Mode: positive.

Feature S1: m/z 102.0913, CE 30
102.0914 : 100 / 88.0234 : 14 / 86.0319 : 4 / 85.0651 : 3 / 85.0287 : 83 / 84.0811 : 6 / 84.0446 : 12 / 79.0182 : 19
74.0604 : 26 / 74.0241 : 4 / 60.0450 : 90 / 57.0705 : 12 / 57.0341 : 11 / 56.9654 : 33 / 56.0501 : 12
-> Mass differences fit C3H6 to 60.0450. Fragment formulas: 74.0604 C3H8NO+, 60.0450 C2H6NO+. Ion formula C5H12NO+; adduct and structure open. The spectrum may be mixed. Observed at 510 s.

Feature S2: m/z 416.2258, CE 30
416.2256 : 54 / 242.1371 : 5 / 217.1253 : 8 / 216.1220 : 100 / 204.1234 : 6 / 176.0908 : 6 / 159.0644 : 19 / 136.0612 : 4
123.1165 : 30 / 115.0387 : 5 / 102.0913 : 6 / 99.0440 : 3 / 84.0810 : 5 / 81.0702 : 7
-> Assigned ions: 216.1220 C10H18NO4+, 159.0644 C7H11O4+, 123.1165 C9H15+. C20H34NO8+; most likely C20H33NO8 as [M+H]+. No structure assigned. Estimated probability 0.81. Observed at 505 s.
Chance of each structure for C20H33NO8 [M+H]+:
COC(=O)CCC(=O)OCCN1C(C)(C)CC(OC(=O)CCC(=O)O)CC1(C)C (in silico) 0.13
other 0.87

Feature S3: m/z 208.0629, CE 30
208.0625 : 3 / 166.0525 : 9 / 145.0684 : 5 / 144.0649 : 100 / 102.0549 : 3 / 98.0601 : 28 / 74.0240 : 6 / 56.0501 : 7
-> Fragment formulas: 166.0525 C5H12NO3S+, 144.0649 C6H10NO3+, 98.0601 C5H8NO+, 56.0501 C3H6N+. Tentatively N-Acetylmethionine sulfoxide, CC(=O)NC(CCS(C)=O)C(=O)O (C7H13NO4S, [M+H]+). Class: Carboxylic acids and derivatives. Estimated probability 0.66. Observed at 508 s.
Chance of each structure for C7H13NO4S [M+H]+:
N-Acetylmethionine sulfoxide, CC(=O)NC(CCS(C)=O)C(=O)O 0.66
other 0.34

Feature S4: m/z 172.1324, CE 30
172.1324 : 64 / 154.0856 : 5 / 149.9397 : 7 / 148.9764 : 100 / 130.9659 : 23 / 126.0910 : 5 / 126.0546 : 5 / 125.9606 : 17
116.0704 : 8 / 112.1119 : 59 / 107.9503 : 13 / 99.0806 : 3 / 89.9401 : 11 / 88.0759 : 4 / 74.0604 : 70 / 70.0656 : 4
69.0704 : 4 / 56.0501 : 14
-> Mass differences fit C2H4O2 to 112.1119. Ion formula C9H18NO2+; adduct and structure open. A better scan would help confirm this. Observed at 497 s.

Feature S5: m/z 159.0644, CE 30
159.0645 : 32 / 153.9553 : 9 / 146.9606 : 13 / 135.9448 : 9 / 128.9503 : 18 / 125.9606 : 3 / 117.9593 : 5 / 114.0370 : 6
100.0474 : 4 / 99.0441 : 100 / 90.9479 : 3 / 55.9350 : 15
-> Mass differences fit C2H4O2 to 99.0441. Ion formula probably C7H11O4+. Estimated probability 0.53. Observed at 510 s.

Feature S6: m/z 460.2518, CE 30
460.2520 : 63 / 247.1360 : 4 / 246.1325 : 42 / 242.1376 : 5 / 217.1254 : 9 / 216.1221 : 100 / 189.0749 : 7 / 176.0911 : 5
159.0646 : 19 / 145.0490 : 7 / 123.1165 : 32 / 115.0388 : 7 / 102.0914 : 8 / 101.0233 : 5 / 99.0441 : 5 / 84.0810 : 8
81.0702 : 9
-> Fragment formulas: 246.1325 C11H20NO5+, 216.1221 C10H18NO4+, 123.1165 C9H15+. Ion formula probably C22H38NO9+. Estimated probability 0.87. Observed at 506 s.

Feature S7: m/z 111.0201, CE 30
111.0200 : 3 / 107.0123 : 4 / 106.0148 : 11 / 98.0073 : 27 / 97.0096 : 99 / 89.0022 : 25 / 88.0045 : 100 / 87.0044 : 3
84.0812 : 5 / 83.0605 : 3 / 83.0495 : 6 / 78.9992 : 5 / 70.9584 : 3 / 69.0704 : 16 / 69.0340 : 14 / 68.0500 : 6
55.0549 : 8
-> Not annotated. Observed at 497 s.

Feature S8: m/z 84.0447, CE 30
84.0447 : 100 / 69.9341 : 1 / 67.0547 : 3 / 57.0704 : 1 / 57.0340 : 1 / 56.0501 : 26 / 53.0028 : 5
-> Mass differences fit CO to 56.0501. Assigned ions: 56.0501 C3H6N+, 53.0028 C3HO+. Ion formula probably C4H6NO+. Estimated probability 0.83. The spectrum may be mixed. Observed at 500 s.

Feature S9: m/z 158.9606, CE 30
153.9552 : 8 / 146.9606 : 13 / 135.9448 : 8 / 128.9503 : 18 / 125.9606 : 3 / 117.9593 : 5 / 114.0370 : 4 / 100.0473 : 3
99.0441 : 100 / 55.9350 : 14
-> Likely inorganic or metal-containing ion. Estimated probability 0.80. The spectrum may be mixed. Observed at 510 s.

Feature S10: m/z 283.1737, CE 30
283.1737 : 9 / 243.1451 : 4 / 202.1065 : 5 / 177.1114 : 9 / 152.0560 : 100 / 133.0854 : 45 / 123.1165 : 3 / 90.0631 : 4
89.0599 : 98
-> Assigned ions: 133.0854 C6H13O3+, 89.0599 C4H9O2+. Likely Hexaethylene glycol, OCCOCCOCCOCCOCCOCCO (C12H26O7, [M+H]+). Class: Organooxygen compounds. Estimated probability 0.85. Observed at 498 s.
Chance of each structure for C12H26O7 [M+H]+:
Hexaethylene glycol, OCCOCCOCCOCCOCCOCCO 0.85
other 0.15

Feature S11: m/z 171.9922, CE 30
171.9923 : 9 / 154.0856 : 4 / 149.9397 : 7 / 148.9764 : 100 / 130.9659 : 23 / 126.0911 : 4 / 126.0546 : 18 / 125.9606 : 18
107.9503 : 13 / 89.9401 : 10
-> Likely inorganic or metal-containing ion. Estimated probability 0.80. Observed at 502 s.

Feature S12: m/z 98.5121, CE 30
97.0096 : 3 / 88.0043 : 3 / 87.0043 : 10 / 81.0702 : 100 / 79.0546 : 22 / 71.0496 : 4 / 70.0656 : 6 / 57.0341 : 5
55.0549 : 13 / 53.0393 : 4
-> Not annotated. The spectrum may be mixed. Observed at 499 s.

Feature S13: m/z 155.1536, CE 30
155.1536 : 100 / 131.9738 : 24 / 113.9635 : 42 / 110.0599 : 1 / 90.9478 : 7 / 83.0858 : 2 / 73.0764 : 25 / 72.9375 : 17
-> Ion formula probably C9H19N2+. This spectrum alone may not be enough to confirm it. The spectrum may be mixed. Observed at 500 s.

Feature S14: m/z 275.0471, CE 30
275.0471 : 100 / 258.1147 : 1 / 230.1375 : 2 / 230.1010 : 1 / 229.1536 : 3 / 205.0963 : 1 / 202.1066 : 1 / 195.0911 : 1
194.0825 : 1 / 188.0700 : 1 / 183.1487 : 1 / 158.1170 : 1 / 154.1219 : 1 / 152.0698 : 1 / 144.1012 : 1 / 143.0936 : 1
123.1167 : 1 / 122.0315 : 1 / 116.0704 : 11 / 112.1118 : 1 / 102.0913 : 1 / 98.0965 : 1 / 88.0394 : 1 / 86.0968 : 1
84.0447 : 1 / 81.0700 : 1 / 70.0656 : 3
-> Fragment formulas: 195.0911 C13H11N2+, 188.0700 C11H10NO2+, 84.0447 C4H6NO+. Ion formula C13H11N2O3S+; adduct and structure open. Observed at 501 s.

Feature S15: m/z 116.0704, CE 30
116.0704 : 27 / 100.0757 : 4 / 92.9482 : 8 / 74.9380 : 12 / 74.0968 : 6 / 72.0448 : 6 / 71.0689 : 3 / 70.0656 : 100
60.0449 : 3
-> Mass differences fit CH2O2 to 70.0656. Peaks explained: 72.0448 C3H6NO+, 70.0656 C4H8N+. Tentatively Proline, O=C(O)C1CCCN1 (C5H9NO2, [M+H]+). Class: Carboxylic acids and derivatives. Estimated probability 0.62. Observed at 503 s.
Chance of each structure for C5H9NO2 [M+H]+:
Proline, O=C(O)C1CCCN1 0.62
2-(prop-1-enylamino)acetic acid, CC=CNCC(=O)O 0.03
other 0.35

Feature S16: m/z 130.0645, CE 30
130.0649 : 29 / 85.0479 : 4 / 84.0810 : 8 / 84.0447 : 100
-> Ion formula probably C9H8N+. May be an in-source fragment. Some main peaks are unassigned, so the spectrum may be mixed. The spectrum may be mixed. Observed at 497 s.

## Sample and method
Species: Homo sapiens
Treatment: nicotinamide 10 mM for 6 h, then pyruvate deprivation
Strain: RKO
Time: 72 h pyruvate deprivation
Material: colorectal cancer cells
Genotype: SIRT3 knockdown (shSIRT3)
Method: positive mode, HSS T3 reversed phase
Data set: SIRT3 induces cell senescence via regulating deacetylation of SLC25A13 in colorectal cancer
